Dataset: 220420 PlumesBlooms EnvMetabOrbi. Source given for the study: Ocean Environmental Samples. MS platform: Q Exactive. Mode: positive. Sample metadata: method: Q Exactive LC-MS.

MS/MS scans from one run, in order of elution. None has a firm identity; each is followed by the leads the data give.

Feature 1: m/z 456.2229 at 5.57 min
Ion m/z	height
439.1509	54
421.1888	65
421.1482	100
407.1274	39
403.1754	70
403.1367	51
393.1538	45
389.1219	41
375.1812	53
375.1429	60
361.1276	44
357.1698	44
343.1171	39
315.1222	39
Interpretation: Likely formula C22H30O9 ([M+NH4]+, ion C22H34NO9+).
Fragment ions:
403.1754 = C22H27O7+
393.1538 = C20H25O8+
375.1812 = C21H27O6+
375.1429 = C20H23O7+
361.1276 = C19H21O7+
357.1698 = C21H25O5+
343.1171 = C19H19O6+

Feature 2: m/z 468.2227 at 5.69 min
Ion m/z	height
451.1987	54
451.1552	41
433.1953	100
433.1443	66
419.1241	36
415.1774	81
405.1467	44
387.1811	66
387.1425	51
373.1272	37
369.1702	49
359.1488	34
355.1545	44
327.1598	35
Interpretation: The ion is C23H34NO9+.

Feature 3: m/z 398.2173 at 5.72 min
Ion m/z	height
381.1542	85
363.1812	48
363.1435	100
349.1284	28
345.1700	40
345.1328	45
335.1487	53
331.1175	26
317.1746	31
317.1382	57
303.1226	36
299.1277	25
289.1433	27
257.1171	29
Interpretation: Likely formula C20H28O7 ([M+NH4]+, ion C20H32NO7+).
Fragment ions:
363.1812 = C20H27O6+
345.1700 = C20H25O5+
335.1487 = C18H23O6+
317.1746 = C19H25O4+
317.1382 = C18H21O5+
303.1226 = C17H19O5+
299.1277 = C18H19O4+
289.1433 = C17H21O4+

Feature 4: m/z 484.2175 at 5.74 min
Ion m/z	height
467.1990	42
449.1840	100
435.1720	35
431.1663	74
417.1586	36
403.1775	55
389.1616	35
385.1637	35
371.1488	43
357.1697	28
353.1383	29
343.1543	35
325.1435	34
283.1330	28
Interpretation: The ion is C23H34NO10+.

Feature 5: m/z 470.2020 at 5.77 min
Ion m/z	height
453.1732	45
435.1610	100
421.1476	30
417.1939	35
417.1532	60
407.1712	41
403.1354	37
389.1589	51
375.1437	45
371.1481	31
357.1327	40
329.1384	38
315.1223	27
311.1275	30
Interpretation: Likely formula C22H28O10 ([M+NH4]+, ion C22H32NO10+).
Fragment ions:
417.1532 = C22H25O8+
407.1712 = C21H27O8+
389.1589 = C21H25O7+
375.1437 = C20H23O7+
371.1481 = C21H23O6+
357.1327 = C20H21O6+
329.1384 = C19H21O5+
311.1275 = C19H19O4+

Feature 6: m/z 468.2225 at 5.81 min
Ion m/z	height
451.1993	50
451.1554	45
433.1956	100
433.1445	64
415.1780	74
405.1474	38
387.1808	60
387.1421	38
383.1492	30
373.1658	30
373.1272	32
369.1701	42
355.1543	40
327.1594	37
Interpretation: The ion is C23H34NO9+.

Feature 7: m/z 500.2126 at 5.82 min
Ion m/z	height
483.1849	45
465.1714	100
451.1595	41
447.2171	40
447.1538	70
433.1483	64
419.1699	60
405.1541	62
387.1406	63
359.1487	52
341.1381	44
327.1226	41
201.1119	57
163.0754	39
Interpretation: The ion is C23H34NO11+.
Fragment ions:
483.1849 = C23H31O11+
451.1595 = C22H27O10+
433.1483 = C22H25O9+
419.1699 = C22H27O8+
405.1541 = C21H25O8+
359.1487 = C20H23O6+
341.1381 = C20H21O5+
201.1119 = C10H17O4+
163.0754 = C10H11O2+

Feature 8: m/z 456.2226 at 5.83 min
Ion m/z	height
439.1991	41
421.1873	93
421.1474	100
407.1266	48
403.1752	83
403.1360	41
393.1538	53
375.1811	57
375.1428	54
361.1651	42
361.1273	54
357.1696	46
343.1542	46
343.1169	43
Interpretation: Likely formula C22H30O9 ([M+NH4]+, ion C22H34NO9+).
Fragment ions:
403.1752 = C22H27O7+
393.1538 = C20H25O8+
375.1811 = C21H27O6+
375.1428 = C20H23O7+
361.1651 = C20H25O6+
361.1273 = C19H21O7+
357.1696 = C21H25O5+
343.1542 = C20H23O5+
343.1169 = C19H19O6+

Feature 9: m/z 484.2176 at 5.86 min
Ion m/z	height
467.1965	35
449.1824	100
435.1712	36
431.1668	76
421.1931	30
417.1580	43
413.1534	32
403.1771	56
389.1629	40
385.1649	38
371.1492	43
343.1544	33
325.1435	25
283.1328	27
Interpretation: The ion is C23H34NO10+.

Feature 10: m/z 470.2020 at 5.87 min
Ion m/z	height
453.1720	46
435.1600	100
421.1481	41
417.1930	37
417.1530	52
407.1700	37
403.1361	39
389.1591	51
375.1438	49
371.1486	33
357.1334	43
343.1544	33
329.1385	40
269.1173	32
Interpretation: Likely formula C22H28O10 ([M+NH4]+, ion C22H32NO10+).
Fragment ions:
421.1481 = C21H25O9+
407.1700 = C21H27O8+
389.1591 = C21H25O7+
375.1438 = C20H23O7+
371.1486 = C21H23O6+
357.1334 = C20H21O6+
343.1544 = C20H23O5+
329.1385 = C19H21O5+

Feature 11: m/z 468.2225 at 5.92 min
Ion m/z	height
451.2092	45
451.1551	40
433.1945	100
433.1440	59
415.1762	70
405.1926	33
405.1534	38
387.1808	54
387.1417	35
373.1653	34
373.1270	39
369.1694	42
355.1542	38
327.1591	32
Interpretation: The ion is C23H34NO9+.

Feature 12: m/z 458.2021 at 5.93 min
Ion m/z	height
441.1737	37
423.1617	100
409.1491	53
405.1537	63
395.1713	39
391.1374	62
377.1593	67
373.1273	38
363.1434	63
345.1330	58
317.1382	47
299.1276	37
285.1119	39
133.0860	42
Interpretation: Likely formula C21H28O10 ([M+NH4]+, ion C21H32NO10+).
Fragment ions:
409.1491 = C20H25O9+
405.1537 = C21H25O8+
395.1713 = C20H27O8+
377.1593 = C20H25O7+
373.1273 = C20H21O7+
363.1434 = C19H23O7+
345.1330 = C19H21O6+
317.1382 = C18H21O5+
299.1276 = C18H19O4+
133.0860 = C6H13O3+

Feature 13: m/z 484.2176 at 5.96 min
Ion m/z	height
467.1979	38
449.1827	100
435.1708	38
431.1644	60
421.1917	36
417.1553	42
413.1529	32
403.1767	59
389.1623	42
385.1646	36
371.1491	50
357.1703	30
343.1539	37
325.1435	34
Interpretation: Likely formula C23H30O10 ([M+NH4]+, ion C23H34NO10+).

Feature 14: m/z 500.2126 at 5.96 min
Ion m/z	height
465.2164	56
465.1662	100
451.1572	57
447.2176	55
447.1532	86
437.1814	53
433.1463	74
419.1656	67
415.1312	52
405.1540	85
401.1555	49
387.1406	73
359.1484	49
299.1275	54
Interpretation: The ion is C23H34NO11+. This scan alone may not settle the call.

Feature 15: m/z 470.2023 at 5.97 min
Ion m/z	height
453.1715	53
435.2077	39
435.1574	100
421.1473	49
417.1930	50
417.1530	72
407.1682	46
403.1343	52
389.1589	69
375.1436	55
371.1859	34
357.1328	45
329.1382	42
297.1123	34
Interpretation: Likely formula C22H28O10 ([M+NH4]+, ion C22H32NO10+).
Fragment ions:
389.1589 = C21H25O7+
375.1436 = C20H23O7+
357.1328 = C20H21O6+
329.1382 = C19H21O5+
